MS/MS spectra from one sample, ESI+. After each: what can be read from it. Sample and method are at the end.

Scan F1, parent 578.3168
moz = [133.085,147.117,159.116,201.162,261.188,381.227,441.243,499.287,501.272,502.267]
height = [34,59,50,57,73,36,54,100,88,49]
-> Ion formula probably C27H48NO12+. This scan alone may not settle the call. RT 333 s.

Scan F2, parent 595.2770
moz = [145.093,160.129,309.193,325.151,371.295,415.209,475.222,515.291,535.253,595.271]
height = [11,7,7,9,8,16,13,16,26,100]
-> Ion formula probably C30H43O12+. This scan alone may not settle the call. RT 335 s.

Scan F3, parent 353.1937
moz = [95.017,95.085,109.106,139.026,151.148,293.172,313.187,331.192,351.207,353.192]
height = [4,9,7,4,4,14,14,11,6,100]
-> Ion formula probably C17H30NaO6+. This scan alone may not settle the call. RT 336 s.

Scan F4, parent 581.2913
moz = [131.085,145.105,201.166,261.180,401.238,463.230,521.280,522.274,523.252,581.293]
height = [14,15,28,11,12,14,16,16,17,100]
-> Ion formula probably C28H46NaO11+. This scan alone may not settle the call. RT 336 s.

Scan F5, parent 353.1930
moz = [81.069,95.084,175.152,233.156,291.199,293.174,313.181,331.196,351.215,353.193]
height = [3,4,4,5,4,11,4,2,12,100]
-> The ion is C17H30NaO6+. This scan alone may not settle the call. RT 337 s.

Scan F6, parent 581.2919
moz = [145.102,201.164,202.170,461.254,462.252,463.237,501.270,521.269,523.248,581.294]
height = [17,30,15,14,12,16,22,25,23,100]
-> Ion formula probably C28H46NaO11+. This scan alone may not settle the call. RT 337 s.

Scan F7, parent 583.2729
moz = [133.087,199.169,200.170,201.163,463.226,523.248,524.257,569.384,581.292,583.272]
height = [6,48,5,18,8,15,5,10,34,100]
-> Ion formula probably C27H44NaO12+. Confidence 0.58. RT 339 s.
Peaks:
583.272: C27H44NaO12+ (precursor)
523.248: C25H40NaO10+ loss of C2H4O2
463.226: C23H36NaO8+
201.163: C15H21+
199.169: C12H23O2+

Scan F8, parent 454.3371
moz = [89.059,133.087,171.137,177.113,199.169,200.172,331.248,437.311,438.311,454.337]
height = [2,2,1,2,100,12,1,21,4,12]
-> [M+NH4]+ of C22H44O8, probably CCCCCCCCCC(=O)OCCOCCOCCOCCOCCOCCO. Likely class: Fatty Acyls. Confidence 0.77. RT 340 s.
Candidates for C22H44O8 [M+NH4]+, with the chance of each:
CCCCCCCCCC(=O)OCCOCCOCCOCCOCCOCCO (77%)
not listed (23%)
Peaks:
454.337: C22H48NO8+ (precursor)
437.311: C22H45O8+ loss of NH3
199.169: C12H23O2+ from *CCOC(=O)CCCCCCCCC

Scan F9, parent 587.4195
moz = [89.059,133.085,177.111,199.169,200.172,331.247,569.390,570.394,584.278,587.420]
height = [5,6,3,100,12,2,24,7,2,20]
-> By mass alone: 89.059 C4H9O2+. Ranked ion formulas (unconfirmed): C30H59N4O5S+, score 0.11. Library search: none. RT 341 s.

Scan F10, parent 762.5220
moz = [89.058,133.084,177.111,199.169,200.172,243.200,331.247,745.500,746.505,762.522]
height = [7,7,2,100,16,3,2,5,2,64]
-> [M+NH4]+ of C36H72O15; best candidate, uncertain: CCCCCCCCCC(=O)OCCOCCOCCOCCOCCOCCOCCOCCOCCOCCOCCOCCOCCO. This ion alone may not settle the call. Confidence 0.57. RT 341 s.
Peaks:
762.522: C36H76NO15+ (precursor)
199.169: C12H23O2+

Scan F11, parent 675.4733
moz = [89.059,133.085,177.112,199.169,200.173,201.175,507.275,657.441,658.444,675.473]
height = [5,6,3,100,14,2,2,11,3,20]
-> Ion formula probably C32H68NO13+. What was isolated is the M+1 isotope of that ion. Confidence 0.68. RT 341 s.

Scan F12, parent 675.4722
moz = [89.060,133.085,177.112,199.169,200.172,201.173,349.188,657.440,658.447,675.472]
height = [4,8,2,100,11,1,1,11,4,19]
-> [M+NH4]+ of C32H64O13; best candidate, uncertain: CCCCCCCCCC(=O)OCCOCCOCCOCCOCCOCCOCCOCCOCCOCCOCCO. What was isolated is the M+1 isotope of that ion. Confidence 0.56. RT 342 s.

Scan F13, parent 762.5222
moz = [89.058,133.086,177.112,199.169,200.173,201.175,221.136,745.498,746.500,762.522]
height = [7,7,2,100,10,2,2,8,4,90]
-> [M+NH4]+ of C36H72O15; best candidate, uncertain: CCCCCCCCCC(=O)OCCOCCOCCOCCOCCOCCOCCOCCOCCOCCOCCOCCOCCO. This ion alone may not settle the call. Confidence 0.54. RT 342 s.
Peaks:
762.522: C36H76NO15+ (precursor)
199.169: C12H23O2+
133.086: C6H13O3+

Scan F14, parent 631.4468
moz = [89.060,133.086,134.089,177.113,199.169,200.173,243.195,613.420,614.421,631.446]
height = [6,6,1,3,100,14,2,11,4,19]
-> By mass alone: 133.086 C6H13O3+, 89.060 C4H9O2+. No formula scored well. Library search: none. RT 342 s.

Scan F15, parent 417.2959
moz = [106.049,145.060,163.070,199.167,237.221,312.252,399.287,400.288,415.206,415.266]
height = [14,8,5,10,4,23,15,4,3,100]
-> Ion formula probably C21H41N2O6+. This scan alone may not settle the call. Much of the strong signal is not assigned to this ion. RT 343 s.

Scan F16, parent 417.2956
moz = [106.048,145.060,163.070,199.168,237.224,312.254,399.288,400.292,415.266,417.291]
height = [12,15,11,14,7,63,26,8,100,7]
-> Likely formula C21H40N2O6 ([M+H]+, ion C21H41N2O6+). RT 343 s.

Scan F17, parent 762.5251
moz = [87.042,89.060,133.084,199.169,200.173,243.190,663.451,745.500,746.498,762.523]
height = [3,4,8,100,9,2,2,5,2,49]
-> [M+NH4]+ of C36H72O15, probably CCCCCCCCCC(=O)OCCOCCOCCOCCOCCOCCOCCOCCOCCOCCOCCOCCOCCO. Likely class: Fatty Acyls. Confidence 0.73. RT 343 s.
Candidates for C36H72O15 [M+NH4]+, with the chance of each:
CCCCCCCCCC(=O)OCCOCCOCCOCCOCCOCCOCCOCCOCCOCCOCCOCCOCCO (73%)
not listed (27%)
Peaks:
762.523: C36H76NO15+ (precursor)
199.169: C12H23O2+ from *CCOC(=O)CCCCCCCCC
89.060: C4H9O2+ from *CCOCCO

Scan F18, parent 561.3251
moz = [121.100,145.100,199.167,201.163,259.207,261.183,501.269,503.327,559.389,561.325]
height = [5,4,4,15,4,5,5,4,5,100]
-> The ion is C26H50NaO11+. This scan alone may not settle the call. RT 344 s.

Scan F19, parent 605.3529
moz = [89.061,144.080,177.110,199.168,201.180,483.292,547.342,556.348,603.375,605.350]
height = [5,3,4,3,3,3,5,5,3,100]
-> Ion formula probably C28H54NaO12+. This scan alone may not settle the call. RT 344 s.

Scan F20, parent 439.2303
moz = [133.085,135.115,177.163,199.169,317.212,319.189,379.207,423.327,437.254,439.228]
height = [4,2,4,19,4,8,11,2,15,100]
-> Ion formula probably C21H36NaO8+. This scan alone may not settle the call. Confidence 0.82. RT 345 s.
Peaks:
439.228: C21H36NaO8+ (precursor)
379.207: C19H32NaO6+ loss of C2H4O2
319.189: C19H27O4+
199.169: C12H23O2+
177.163: C13H21+
133.085: C6H13O3+

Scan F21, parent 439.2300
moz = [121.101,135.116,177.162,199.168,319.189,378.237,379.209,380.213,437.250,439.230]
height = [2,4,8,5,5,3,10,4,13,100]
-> Likely formula C21H36O8 ([M+Na]+, ion C21H36NaO8+). Likely class: Carboxylic acids and derivatives. Confidence 0.94. RT 346 s.
Peaks:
439.230: C21H36NaO8+ (precursor)
379.209: C19H32NaO6+ loss of C2H4O2
319.189: C19H27O4+
199.168: C12H23O2+
177.162: C13H21+
135.116: C10H15+
121.101: C9H13+

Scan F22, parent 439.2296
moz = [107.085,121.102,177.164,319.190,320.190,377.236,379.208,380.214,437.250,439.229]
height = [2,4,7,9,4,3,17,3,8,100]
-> Ion formula probably C21H36NaO8+. This scan alone may not settle the call. RT 347 s.

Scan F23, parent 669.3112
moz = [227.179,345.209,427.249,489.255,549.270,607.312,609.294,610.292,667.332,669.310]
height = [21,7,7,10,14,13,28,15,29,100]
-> Ion formula probably C31H50NaO14+. RT 348 s.

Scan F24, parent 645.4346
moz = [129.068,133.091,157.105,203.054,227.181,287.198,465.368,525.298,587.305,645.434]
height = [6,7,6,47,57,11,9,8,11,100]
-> Ion formula probably C36H62NaO8+. RT 348 s.

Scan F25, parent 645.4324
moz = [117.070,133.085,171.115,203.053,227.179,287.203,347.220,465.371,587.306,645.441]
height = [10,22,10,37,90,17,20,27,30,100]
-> By mass alone: 117.070 C9H9+. No formula scored well. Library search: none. RT 349 s.

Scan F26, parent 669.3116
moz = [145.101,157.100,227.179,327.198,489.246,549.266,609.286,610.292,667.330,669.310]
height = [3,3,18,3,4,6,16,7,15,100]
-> Ion formula probably C31H50NaO14+. Confidence 0.71. RT 350 s.
Peaks:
669.310: C31H50NaO14+ (precursor)
609.286: C29H46NaO12+ loss of C2H4O2
489.246: C25H38NaO8+
327.198: C14H31O8+
227.179: C17H23+
145.101: C11H13+

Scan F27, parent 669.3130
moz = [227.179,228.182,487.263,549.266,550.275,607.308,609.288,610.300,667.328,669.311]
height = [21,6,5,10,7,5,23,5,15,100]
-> Ion formula probably C31H50NaO14+. Confidence 0.71. RT 351 s.
Peaks:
669.311: C31H50NaO14+ (precursor)
607.308: C30H48NaO11+ loss of CH2O3
487.263: C26H40NaO7+
227.179: C17H23+

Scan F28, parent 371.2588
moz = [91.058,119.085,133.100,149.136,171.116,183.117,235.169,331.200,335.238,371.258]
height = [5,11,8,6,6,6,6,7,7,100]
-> Ion formula probably C24H35O3+. RT 351 s.

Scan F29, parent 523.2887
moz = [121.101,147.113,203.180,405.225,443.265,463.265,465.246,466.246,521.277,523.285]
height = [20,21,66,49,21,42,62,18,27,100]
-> Ion formula probably C26H44NaO9+. This scan alone may not settle the call. RT 352 s.

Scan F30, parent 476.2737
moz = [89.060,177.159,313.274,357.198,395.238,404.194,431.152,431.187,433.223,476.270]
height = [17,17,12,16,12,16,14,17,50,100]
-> The ion is C21H44NNaO7P+. This scan alone may not settle the call. RT 352 s.

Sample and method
Organism: Homo sapiens
Mass spectrometer: maXis impact HD
Run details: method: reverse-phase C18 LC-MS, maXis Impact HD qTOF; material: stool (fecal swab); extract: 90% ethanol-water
Title: American Gut Phase 1 - Metabolomics
Tags: human, stool, fecal, metabolome
MassIVE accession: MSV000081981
